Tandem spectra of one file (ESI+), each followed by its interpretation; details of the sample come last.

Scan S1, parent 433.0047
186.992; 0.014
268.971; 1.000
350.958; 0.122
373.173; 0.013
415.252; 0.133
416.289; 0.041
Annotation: Reads as inorganic or metal-containing ion. tR 155 s.

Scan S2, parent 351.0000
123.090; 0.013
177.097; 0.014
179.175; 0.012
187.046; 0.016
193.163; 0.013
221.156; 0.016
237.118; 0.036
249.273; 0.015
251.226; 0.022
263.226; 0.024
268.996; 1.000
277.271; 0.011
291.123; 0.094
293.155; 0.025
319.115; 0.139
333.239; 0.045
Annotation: Reads as salt cluster ion (C8H12O8Na5+). This scan alone may not settle the call. tR 157 s.

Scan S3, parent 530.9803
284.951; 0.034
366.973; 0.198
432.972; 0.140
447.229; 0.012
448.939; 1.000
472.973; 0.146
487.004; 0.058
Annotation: Reads as inorganic or metal-containing ion. tR 160 s.

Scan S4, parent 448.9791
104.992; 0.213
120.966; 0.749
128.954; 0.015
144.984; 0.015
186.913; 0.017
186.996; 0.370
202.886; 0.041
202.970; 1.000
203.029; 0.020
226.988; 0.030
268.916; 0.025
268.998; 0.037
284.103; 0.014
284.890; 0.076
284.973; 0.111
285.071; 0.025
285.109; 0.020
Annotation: Reads as inorganic or metal-containing ion. tR 160 s.

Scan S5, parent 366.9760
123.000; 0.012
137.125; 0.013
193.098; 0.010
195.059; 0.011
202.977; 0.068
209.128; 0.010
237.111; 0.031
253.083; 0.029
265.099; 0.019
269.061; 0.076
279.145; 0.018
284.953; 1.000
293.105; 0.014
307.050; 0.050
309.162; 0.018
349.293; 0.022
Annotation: Reads as salt cluster ion (C6H12O10PNa4+). This scan alone may not settle the call. tR 161 s.

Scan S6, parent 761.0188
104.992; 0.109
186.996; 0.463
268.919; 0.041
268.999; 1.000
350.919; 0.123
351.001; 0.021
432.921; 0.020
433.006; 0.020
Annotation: Reads as salt cluster ion (C18H27O18Na10+). tR 162 s.

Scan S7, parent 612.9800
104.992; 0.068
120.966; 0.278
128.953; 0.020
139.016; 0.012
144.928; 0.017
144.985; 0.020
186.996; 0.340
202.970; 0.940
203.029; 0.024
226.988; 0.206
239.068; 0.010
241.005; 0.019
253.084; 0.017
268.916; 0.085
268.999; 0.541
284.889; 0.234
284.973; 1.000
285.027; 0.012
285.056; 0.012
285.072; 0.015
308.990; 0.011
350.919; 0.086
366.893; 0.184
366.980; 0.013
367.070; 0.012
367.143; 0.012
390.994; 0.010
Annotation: Reads as inorganic or metal-containing ion. tR 163 s.

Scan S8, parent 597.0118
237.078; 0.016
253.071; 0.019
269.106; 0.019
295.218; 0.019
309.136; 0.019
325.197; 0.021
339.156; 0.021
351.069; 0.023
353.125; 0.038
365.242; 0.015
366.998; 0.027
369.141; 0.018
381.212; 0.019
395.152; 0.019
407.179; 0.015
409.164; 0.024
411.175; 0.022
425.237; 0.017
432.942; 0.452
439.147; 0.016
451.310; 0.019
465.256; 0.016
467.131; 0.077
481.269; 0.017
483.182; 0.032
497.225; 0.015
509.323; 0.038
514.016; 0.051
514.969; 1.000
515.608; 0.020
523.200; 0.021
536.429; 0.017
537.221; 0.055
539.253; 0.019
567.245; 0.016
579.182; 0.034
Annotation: Reads as salt cluster ion (C14H21O14Na8+). This scan alone may not settle the call. tR 168 s.

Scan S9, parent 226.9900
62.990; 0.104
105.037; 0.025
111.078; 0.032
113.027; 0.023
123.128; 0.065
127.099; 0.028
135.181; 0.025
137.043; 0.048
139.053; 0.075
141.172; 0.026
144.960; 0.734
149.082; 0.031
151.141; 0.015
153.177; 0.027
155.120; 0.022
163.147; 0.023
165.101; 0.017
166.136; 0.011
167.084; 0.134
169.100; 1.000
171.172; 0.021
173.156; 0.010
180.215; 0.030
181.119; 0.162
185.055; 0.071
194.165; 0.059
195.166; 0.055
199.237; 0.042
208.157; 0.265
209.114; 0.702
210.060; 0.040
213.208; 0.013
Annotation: Reads as inorganic or metal-containing ion. This scan alone may not settle the call. tR 170 s.

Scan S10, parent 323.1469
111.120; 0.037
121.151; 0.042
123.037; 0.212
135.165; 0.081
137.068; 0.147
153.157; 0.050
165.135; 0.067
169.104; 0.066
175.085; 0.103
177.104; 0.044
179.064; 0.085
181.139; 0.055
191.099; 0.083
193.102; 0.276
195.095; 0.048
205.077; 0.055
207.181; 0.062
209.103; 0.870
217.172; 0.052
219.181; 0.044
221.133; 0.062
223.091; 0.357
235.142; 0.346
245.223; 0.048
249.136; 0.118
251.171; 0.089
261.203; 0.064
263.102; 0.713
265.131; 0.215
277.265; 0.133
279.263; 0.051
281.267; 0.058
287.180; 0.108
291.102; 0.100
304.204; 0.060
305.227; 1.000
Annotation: Tentative composition C15H24NaO6+. This scan alone may not settle the call. Some main peaks are unassigned, so the spectrum may be mixed. tR 172 s.

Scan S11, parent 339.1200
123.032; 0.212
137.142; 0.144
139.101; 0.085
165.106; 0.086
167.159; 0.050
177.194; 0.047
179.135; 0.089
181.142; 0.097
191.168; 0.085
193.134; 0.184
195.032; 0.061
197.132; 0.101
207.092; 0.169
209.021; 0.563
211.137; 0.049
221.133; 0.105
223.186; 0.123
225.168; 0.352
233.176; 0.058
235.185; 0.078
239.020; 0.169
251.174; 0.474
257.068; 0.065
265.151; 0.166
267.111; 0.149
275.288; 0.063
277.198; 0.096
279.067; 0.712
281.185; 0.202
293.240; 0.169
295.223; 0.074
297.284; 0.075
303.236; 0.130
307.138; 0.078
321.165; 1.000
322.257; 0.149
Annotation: Tentative composition C15H24KO6+. This ion alone may not settle the call. Some main peaks are unassigned, so the spectrum may be mixed. tR 173 s.

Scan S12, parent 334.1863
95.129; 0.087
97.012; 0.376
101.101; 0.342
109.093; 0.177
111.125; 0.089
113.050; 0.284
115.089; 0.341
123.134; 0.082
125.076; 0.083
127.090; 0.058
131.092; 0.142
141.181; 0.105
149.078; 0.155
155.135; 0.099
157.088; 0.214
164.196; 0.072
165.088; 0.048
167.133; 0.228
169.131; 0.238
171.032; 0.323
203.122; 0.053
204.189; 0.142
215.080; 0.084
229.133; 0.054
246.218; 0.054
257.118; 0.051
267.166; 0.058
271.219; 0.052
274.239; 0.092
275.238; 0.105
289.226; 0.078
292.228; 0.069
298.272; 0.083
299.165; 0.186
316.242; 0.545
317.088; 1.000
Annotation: Composition C15H28NO7+; not identified further. This scan alone may not settle the call. Some main peaks are unassigned, so the spectrum may be mixed. tR 175 s.

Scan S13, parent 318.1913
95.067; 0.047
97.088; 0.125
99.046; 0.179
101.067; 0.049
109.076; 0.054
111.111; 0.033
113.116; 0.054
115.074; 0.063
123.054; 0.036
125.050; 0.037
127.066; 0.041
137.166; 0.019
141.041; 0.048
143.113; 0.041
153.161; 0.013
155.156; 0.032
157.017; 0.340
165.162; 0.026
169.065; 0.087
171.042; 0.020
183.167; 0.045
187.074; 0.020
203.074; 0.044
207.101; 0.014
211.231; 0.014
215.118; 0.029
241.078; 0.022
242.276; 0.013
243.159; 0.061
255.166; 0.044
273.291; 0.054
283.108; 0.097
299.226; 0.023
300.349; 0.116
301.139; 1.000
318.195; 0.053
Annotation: Composition C15H28NO6+; not identified further. This scan alone may not settle the call. Some main peaks are unassigned, so the spectrum may be mixed. tR 176 s.

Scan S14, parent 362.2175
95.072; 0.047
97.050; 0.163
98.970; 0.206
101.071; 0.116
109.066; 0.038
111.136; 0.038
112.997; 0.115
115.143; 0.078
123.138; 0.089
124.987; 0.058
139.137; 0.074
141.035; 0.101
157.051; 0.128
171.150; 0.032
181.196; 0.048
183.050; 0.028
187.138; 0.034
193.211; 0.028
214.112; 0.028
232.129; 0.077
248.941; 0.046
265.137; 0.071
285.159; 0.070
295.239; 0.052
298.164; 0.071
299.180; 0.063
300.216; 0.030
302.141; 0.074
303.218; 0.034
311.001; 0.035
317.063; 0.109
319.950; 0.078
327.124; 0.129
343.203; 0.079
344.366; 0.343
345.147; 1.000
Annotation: Composition C17H32NO7+; not identified further. This scan alone may not settle the call. Some main peaks are unassigned, so the spectrum may be mixed. tR 178 s.

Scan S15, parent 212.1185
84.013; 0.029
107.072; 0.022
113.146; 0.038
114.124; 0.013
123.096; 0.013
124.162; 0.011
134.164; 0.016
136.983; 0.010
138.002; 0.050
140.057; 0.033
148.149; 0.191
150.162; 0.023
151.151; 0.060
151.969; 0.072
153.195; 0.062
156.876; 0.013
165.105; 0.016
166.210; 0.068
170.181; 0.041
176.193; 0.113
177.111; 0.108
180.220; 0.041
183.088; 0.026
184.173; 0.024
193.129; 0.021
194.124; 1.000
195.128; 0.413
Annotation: Tentative composition C13H14N3+. This scan alone may not settle the call. Some main peaks are unassigned, so the spectrum may be mixed. tR 178 s.

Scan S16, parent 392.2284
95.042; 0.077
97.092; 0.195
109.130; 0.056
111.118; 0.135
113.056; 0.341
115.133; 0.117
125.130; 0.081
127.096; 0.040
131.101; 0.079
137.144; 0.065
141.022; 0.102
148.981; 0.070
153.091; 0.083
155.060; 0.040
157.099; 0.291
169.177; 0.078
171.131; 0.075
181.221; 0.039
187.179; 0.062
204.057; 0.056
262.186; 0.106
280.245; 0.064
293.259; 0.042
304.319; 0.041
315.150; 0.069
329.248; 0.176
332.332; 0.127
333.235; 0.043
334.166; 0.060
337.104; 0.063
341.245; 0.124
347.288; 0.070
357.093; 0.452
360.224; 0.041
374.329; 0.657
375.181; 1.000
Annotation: Tentative composition C19H30N5O4+. This scan alone may not settle the call. Some main peaks are unassigned, so the spectrum may be mixed. tR 179 s.

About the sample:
MS platform: LTQ Velos ETD
Method: LC-MS/MS lipidomics, positive mode
Run type: pooled QC
Title: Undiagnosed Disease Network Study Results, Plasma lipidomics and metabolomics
